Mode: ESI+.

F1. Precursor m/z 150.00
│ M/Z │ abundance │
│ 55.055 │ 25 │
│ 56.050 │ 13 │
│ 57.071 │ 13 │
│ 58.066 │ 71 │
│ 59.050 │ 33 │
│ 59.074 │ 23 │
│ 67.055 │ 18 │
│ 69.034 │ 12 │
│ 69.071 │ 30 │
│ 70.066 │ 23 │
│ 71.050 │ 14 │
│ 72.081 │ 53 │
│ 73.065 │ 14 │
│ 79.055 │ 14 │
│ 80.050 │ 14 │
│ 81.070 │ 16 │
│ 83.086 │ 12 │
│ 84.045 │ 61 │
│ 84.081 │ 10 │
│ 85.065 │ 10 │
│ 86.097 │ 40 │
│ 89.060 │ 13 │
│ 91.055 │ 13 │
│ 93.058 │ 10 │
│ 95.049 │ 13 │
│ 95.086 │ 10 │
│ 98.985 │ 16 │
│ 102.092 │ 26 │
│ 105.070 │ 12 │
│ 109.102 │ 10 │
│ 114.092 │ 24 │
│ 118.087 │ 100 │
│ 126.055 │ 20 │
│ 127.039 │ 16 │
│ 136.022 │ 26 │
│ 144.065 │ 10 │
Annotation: No confident formula. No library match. Elutes at 661 s.

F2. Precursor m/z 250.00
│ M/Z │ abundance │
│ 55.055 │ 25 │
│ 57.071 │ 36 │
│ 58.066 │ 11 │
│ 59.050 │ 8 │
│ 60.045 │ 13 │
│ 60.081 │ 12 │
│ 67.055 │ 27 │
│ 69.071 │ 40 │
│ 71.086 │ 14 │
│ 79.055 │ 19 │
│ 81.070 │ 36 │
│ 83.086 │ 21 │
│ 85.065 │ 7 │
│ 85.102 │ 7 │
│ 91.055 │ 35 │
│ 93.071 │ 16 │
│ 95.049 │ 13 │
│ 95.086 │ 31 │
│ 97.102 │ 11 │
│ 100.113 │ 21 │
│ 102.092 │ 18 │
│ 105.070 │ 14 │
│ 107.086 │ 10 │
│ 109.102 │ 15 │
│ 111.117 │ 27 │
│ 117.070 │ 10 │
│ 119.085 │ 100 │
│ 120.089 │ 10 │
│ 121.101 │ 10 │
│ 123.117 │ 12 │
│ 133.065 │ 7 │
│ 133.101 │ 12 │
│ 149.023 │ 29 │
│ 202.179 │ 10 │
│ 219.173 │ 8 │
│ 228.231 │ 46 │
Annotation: Fragments with one fitting formula: 95.049 C6H7O+. No confident formula. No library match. Elutes at 661 s.

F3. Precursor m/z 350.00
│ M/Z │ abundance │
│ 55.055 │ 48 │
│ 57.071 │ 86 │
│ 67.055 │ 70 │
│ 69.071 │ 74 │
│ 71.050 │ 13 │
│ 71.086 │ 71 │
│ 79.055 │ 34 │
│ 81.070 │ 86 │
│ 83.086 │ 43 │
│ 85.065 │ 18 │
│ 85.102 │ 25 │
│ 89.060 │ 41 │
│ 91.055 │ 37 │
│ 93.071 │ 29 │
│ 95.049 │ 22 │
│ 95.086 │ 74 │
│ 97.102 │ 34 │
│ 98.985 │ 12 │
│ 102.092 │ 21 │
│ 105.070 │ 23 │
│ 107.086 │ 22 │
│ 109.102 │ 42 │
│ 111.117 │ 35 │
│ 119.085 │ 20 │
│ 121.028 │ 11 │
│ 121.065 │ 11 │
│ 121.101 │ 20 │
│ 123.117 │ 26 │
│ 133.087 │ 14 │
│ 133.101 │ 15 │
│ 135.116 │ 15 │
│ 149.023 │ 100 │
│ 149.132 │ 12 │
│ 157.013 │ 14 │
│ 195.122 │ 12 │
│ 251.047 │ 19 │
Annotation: Fragments with one fitting formula: 109.102 C8H13+, 83.086 C6H11+, 81.070 C6H9+. No confident formula. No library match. Elutes at 661 s.

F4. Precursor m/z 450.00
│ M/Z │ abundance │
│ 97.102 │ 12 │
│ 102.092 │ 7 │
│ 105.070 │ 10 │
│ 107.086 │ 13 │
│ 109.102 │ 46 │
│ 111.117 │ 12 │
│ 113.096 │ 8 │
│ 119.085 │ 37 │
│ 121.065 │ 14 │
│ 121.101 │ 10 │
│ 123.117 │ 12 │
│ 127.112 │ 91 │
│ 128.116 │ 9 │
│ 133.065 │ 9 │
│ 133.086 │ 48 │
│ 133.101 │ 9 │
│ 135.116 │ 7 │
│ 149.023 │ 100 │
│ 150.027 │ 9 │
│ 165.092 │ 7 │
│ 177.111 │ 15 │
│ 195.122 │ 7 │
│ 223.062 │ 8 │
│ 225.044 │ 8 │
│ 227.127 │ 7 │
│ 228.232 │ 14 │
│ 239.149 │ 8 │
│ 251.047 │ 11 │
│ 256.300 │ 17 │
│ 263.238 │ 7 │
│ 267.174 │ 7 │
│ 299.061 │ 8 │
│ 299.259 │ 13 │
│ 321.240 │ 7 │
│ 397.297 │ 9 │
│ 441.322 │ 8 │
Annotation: Fragments with one fitting formula: 127.112 C8H15O+, 119.085 C9H11+, 109.102 C8H13+. No confident formula. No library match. Elutes at 661 s.

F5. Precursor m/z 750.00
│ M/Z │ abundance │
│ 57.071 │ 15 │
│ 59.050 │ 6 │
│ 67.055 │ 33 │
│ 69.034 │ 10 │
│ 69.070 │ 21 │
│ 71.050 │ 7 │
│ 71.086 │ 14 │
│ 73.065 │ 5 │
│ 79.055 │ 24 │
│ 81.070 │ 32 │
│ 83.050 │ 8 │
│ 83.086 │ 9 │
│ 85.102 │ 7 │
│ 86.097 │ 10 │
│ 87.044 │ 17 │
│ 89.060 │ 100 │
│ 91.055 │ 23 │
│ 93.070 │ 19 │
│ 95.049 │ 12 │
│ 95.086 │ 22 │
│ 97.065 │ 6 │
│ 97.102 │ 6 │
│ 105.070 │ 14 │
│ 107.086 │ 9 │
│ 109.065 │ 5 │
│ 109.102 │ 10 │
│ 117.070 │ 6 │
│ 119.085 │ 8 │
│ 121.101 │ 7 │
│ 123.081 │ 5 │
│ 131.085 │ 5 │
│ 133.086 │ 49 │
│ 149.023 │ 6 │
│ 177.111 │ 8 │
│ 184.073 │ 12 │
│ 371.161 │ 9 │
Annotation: Fragments with one fitting formula: 91.055 C7H7+, 89.060 C4H9O2+, 81.070 C6H9+. No confident formula. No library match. Elutes at 661 s.

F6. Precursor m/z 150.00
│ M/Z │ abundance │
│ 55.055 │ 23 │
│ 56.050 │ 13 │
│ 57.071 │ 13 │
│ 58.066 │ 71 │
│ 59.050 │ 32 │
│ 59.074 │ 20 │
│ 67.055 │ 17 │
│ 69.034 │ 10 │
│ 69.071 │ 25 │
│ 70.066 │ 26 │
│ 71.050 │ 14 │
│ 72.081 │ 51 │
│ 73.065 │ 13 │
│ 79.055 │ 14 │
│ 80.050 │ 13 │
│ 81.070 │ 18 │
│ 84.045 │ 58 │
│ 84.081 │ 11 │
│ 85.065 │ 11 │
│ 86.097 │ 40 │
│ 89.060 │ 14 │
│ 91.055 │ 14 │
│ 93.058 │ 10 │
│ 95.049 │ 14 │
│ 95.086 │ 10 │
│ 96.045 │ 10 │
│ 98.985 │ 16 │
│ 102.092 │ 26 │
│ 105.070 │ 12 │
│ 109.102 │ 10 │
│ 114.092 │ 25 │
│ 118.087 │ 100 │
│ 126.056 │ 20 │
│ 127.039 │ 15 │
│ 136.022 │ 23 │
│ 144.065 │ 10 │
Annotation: No confident formula. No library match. Elutes at 662 s.

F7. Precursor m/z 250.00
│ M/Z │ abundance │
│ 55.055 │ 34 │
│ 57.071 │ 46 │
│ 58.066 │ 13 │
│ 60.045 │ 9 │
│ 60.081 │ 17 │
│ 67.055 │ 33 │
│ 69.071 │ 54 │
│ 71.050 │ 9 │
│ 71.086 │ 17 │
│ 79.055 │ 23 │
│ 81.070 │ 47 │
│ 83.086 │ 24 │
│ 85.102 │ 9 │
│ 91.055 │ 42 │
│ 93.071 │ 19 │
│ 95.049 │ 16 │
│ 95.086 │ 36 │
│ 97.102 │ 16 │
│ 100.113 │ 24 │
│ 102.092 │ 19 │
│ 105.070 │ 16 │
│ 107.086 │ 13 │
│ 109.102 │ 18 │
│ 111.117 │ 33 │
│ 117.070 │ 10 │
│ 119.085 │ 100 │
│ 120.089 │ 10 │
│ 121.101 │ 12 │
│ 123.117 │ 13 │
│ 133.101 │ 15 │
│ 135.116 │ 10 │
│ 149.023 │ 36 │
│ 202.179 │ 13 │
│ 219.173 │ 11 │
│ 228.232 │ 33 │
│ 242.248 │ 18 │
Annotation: Fragments with one fitting formula: 95.049 C6H7O+. No confident formula. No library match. Elutes at 662 s.

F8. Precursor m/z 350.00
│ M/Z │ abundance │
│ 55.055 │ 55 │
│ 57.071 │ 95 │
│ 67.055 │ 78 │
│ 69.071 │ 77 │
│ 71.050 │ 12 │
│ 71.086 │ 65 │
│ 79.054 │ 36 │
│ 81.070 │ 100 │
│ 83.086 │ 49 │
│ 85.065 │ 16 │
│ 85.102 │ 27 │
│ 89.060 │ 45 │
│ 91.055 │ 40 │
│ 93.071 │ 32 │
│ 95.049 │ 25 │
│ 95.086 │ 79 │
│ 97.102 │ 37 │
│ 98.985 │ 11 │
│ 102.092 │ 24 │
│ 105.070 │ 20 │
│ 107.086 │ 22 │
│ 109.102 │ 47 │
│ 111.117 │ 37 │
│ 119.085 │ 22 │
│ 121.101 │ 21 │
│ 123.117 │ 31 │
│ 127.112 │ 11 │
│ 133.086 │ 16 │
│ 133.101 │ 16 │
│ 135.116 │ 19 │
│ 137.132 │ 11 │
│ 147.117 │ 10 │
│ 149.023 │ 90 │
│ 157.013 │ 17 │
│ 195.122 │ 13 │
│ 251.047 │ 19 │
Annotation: Fragments with one fitting formula: 109.102 C8H13+, 83.086 C6H11+, 81.070 C6H9+. No confident formula. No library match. Elutes at 662 s.

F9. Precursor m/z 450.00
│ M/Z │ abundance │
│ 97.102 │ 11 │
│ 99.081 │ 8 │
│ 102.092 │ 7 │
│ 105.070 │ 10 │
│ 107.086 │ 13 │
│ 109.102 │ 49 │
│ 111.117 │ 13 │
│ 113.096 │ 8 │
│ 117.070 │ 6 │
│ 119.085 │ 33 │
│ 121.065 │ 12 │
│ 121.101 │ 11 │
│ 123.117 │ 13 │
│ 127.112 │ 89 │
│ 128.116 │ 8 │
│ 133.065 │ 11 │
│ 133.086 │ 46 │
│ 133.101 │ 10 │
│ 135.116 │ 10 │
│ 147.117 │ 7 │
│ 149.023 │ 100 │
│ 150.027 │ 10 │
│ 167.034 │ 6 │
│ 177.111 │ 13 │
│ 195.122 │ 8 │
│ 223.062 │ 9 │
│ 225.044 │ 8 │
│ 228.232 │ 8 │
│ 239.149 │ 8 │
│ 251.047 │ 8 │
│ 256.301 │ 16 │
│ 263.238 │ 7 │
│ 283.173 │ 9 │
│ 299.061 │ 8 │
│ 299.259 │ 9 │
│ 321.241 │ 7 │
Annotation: Fragments with one fitting formula: 127.112 C8H15O+, 119.085 C9H11+, 109.102 C8H13+. No confident formula. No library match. Elutes at 662 s.

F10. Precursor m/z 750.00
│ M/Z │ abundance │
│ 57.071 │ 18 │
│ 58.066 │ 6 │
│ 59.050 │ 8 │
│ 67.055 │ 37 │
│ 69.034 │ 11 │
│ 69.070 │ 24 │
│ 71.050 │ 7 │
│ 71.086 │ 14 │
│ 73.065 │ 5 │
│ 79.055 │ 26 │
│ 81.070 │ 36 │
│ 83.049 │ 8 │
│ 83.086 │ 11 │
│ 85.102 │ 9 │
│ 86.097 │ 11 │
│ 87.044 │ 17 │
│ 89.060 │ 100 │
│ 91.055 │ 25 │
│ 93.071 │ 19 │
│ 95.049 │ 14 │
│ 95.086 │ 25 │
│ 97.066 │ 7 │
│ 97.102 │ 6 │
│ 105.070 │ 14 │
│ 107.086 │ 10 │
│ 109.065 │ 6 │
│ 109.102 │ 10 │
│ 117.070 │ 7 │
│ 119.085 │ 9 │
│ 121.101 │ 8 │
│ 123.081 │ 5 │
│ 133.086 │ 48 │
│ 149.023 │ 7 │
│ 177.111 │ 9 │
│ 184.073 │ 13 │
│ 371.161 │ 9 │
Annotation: Fragments with one fitting formula: 91.055 C7H7+, 89.060 C4H9O2+, 81.070 C6H9+. No confident formula. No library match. Elutes at 662 s.

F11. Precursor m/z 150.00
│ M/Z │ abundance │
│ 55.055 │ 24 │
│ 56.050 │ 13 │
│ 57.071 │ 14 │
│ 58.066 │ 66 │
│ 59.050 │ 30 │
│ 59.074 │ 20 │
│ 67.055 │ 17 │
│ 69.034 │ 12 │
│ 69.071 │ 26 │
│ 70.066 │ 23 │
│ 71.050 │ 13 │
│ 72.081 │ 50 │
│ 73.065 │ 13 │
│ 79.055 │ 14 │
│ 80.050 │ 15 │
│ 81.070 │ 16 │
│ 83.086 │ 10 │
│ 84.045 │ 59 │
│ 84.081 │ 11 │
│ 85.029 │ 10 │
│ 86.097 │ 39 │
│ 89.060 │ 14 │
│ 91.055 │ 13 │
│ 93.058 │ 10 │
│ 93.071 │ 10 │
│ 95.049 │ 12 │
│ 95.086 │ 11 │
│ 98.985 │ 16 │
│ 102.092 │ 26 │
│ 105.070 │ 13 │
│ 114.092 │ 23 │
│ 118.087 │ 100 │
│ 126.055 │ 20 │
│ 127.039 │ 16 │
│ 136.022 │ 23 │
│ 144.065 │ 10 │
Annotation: Fragments with one fitting formula: 85.029 C4H5O2+. No confident formula. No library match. Elutes at 662 s.

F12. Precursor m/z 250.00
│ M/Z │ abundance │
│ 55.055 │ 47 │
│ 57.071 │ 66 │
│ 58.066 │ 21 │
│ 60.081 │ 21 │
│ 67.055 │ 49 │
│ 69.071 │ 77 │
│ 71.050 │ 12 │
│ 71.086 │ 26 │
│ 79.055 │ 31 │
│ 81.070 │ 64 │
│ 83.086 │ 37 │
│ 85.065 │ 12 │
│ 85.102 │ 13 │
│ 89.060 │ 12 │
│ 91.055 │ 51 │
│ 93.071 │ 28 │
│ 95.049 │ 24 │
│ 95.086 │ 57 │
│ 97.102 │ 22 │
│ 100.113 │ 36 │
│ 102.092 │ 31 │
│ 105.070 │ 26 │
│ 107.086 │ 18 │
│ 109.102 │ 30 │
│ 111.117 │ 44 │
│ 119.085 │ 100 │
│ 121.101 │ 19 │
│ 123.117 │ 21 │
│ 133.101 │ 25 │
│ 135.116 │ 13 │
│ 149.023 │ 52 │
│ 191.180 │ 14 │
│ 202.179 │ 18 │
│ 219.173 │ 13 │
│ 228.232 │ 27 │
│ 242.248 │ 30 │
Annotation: Fragments with one fitting formula: 95.049 C6H7O+. No confident formula. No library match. Elutes at 662 s.

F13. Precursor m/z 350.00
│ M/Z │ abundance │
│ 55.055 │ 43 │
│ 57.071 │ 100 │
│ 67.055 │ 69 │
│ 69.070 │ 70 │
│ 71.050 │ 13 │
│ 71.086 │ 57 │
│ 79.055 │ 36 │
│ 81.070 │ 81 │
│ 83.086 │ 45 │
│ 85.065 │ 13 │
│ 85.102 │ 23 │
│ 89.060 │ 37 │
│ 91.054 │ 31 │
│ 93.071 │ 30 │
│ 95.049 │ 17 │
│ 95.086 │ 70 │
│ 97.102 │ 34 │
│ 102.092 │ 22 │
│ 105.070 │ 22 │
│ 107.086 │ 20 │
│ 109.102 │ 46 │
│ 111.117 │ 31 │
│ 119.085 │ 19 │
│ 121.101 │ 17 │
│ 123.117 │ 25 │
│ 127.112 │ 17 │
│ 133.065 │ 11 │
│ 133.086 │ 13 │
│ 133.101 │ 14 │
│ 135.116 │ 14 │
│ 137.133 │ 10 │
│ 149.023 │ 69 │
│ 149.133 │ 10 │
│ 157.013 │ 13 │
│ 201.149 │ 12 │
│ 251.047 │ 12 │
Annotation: Fragments with one fitting formula: 109.102 C8H13+, 83.086 C6H11+, 81.070 C6H9+. No confident formula. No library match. Elutes at 662 s.

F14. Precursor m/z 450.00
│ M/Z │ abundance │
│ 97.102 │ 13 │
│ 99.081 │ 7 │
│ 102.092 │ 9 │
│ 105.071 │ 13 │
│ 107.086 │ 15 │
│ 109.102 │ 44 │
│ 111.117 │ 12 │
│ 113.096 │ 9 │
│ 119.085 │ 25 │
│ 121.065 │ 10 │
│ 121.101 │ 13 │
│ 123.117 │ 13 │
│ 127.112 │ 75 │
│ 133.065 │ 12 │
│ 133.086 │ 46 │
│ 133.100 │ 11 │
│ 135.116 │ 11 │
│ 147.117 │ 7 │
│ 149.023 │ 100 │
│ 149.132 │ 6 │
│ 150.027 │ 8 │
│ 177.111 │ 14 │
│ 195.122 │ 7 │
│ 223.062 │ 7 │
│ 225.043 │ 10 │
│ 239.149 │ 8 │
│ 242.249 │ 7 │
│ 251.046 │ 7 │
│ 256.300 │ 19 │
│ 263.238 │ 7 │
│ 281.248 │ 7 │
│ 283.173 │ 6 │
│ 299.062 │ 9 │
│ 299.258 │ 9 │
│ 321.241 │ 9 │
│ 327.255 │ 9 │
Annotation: Fragments with one fitting formula: 127.112 C8H15O+, 119.085 C9H11+, 109.102 C8H13+. No confident formula. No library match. Elutes at 662 s.

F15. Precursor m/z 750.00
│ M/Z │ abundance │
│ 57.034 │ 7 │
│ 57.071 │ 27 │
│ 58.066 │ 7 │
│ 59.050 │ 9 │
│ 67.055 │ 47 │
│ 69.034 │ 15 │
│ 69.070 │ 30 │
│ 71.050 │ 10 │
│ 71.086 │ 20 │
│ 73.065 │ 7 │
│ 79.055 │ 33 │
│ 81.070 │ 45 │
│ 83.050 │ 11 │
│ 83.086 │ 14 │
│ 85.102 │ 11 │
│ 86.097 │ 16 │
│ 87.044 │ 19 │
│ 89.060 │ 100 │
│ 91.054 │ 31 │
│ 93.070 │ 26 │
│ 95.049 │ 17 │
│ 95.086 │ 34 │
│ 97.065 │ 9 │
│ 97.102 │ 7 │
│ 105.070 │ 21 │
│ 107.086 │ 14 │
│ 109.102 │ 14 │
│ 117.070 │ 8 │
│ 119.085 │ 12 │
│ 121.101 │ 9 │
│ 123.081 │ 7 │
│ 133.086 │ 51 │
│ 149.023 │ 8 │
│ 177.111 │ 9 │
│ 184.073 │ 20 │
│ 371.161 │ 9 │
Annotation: Fragments with one fitting formula: 91.054 C7H7+, 89.060 C4H9O2+, 81.070 C6H9+. No confident formula. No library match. Elutes at 663 s.

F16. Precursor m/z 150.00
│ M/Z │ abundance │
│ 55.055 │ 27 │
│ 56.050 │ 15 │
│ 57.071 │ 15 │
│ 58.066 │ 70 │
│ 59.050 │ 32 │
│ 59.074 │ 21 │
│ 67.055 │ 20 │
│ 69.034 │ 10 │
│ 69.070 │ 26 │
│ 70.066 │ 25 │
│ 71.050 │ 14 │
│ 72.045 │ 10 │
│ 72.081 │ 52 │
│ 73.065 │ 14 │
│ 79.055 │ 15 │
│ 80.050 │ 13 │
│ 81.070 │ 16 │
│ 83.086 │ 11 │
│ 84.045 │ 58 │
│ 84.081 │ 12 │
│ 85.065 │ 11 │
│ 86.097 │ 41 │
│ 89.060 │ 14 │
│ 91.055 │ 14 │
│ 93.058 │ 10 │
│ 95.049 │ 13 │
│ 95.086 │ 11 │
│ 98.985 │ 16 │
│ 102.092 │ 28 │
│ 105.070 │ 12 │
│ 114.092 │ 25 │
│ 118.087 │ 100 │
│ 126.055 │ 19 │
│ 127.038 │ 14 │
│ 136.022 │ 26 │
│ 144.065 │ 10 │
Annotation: No confident formula. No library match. Elutes at 663 s.

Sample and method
Organism listed for the study: Water
Method: in-house method, reversed-phase LC-HRMS
Material: drinking water passive sampler extract
